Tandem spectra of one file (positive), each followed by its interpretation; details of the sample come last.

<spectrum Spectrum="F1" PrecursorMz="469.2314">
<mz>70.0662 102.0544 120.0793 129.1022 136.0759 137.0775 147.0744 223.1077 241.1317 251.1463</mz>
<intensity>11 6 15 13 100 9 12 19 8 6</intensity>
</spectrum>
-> C21H33N4O8+; most likely C21H32N4O8 as [M+H]+. No structure assigned. A better scan would help confirm this. Confidence 0.77. Retention 178 s.
Fragment ions: 223.1077 C11H15N2O3+; 136.0759 C8H10NO+; 129.1022 C6H13N2O+; 102.0544 C4H8NO2+

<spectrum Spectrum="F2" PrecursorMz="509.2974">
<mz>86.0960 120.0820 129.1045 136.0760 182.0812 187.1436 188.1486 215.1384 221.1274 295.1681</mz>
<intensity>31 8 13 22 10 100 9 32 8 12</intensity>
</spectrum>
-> C25H41N4O7+; most likely C25H40N4O7 as [M+H]+. No structure assigned. Confidence 0.84. Retention 198 s.
Fragment ions: 215.1384 C10H19N2O3+; 187.1436 C9H19N2O2+; 182.0812 C9H12NO3+; 136.0760 C8H10NO+; 86.0960 C5H12N+

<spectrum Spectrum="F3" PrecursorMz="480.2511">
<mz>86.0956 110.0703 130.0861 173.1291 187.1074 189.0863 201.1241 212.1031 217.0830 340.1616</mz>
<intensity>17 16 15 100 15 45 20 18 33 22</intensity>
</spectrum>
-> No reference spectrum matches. No confident formula. Fragments with one fitting formula: 173.1291 C8H17N2O2+, 130.0861 C6H12NO2+. Retention 183 s.

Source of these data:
Organism or sample type: Acinonyx jubatus
Mass spectrometer: maXis
Treatment: beef-only diet
Material: feces
Extract: 50% methanol
Method: C18 UHPLC, maXis Q-TOF, positive mode
Title: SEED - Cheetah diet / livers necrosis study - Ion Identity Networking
